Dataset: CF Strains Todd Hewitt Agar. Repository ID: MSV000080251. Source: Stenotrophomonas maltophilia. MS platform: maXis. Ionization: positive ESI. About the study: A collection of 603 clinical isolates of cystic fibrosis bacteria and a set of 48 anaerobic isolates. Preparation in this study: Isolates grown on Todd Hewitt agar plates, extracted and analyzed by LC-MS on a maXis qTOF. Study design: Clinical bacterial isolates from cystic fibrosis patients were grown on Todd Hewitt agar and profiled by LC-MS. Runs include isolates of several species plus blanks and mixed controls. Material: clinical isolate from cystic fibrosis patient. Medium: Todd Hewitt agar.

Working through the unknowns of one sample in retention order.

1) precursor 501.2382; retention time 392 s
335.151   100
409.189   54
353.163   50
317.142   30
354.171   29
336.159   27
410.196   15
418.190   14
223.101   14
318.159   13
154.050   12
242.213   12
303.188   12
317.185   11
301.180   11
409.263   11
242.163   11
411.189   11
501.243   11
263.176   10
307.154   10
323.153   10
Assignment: Tentative formulas, best first: C30H33N2O5+ (score 0.08, explains 92%). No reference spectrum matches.

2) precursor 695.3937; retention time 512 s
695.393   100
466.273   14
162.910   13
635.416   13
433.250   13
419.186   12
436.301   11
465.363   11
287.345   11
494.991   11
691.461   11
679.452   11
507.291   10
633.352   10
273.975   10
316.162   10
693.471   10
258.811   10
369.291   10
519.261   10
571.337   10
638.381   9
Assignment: Best ion formula, uncertain: C39H60KO8+. This ion alone may not settle the call.

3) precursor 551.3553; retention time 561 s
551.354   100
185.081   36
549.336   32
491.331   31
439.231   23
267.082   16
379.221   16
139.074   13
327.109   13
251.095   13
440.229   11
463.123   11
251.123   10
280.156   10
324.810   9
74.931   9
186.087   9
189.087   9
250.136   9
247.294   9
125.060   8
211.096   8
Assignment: Best ion formula, uncertain: C29H52NaO8+. A better scan would help confirm this.

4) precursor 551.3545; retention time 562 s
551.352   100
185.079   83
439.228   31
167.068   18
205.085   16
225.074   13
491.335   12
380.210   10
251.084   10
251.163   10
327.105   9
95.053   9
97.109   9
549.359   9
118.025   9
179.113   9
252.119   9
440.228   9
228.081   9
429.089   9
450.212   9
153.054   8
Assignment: Likely formula C29H52O8 ([M+Na]+, ion C29H52NaO8+). A better scan would help confirm this. Estimated probability 0.71.
Annotated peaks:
  153.054: C8H9O3+
  167.068: C7H12NaO3+
  205.085: C12H13O3+
  251.163: C15H23O3+
  327.105: C13H20NaO8+
  439.228: C21H36NaO8+
  551.352: precursor

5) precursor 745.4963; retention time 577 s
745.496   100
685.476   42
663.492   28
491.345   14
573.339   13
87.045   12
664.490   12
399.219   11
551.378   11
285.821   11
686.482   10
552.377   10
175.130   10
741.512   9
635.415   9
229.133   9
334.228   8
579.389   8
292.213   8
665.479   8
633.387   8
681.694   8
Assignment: Best ion formula, uncertain: C38H75NaO10P+. A better scan would help confirm this.

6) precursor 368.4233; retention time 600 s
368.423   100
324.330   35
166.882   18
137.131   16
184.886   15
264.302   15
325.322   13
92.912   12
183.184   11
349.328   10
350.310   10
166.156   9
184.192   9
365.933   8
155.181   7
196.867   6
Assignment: Best ion formula, uncertain: C25H54N+. A better scan would help confirm this. Much of the strong signal is not assigned to this ion.

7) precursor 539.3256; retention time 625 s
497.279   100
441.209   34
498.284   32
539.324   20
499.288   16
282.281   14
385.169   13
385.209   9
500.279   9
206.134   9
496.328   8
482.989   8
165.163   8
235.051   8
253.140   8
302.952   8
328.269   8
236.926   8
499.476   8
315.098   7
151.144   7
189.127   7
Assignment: Composition C31H49NaO4P+; not identified further. This ion alone may not settle the call.

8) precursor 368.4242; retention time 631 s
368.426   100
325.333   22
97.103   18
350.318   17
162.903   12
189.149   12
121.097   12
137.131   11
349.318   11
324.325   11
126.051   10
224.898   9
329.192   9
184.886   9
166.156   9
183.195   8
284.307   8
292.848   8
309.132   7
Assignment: Best ion formula, uncertain: C25H54N+. A better scan would help confirm this.

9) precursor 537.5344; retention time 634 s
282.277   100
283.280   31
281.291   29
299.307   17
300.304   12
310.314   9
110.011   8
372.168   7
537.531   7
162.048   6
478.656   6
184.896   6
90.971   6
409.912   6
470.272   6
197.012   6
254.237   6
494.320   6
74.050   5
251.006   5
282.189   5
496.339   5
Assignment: Best ion formula, uncertain: C34H69N2O2+. Estimated probability 0.65.
Annotated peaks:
  282.277: C18H36NO+
  299.307: C18H39N2O+
  537.531: precursor
Possible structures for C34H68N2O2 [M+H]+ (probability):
  0.29 N-[2-(hexadecanoylamino)ethyl]hexadecanamide, CCCCCCCCCCCCCCCC(=O)NCCNC(=O)CCCCCCCCCCCCCCC
  0.04 2-hexyl-N-[2-(2-hexyldecanoylamino)ethyl]decanamide, CCCCCCCCC(CCCCCC)C(=O)NCCNC(=O)C(CCCCCC)CCCCCCCC
  0.67 other

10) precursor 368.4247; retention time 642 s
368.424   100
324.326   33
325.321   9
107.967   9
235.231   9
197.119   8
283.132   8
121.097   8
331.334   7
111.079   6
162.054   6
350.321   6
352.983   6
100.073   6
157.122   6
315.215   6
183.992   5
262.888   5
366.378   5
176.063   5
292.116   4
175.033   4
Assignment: Best ion formula, uncertain: C25H54N+. A better scan would help confirm this.

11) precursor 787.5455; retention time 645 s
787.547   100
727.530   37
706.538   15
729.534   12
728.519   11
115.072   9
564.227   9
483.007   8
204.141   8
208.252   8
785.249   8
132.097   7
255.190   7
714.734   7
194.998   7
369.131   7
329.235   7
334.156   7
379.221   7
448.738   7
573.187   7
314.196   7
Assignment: Best ion formula, uncertain: C41H81NaO10P+.

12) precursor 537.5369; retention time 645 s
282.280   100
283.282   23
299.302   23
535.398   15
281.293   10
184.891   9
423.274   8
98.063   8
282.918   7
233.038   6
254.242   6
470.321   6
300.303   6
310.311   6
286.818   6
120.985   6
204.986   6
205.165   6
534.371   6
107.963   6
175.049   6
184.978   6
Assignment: Best ion formula, uncertain: C34H69N2O2+. Estimated probability 0.58.
Annotated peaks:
  281.293: C18H37N2+
  282.280: C18H36NO+
  310.311: C20H40NO+
Possible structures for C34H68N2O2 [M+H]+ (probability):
  0.38 N-[2-(hexadecanoylamino)ethyl]hexadecanamide, CCCCCCCCCCCCCCCC(=O)NCCNC(=O)CCCCCCCCCCCCCCC
  0.62 other

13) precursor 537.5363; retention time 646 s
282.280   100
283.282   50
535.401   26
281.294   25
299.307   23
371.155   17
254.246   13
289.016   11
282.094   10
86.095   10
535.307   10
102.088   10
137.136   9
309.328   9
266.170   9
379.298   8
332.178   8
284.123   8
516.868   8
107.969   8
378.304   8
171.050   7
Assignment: Best ion formula, uncertain: C34H69N2O2+.

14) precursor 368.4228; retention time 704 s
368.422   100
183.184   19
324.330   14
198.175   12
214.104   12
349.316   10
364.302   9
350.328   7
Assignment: Best ion formula, uncertain: C25H54N+. A better scan would help confirm this.

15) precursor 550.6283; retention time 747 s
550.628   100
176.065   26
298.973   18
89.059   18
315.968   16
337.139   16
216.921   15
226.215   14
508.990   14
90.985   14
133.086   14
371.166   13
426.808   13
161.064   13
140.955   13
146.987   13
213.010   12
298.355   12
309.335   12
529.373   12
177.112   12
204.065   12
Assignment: Best ion formula, uncertain: C38H80N+. Much of the strong signal is not assigned to this ion.

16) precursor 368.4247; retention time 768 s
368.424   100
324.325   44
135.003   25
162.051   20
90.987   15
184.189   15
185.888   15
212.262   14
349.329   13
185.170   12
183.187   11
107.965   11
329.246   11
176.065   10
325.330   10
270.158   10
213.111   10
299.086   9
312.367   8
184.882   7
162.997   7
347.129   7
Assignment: Best ion formula, uncertain: C25H54N+. A better scan would help confirm this. Much of the strong signal is not assigned to this ion.
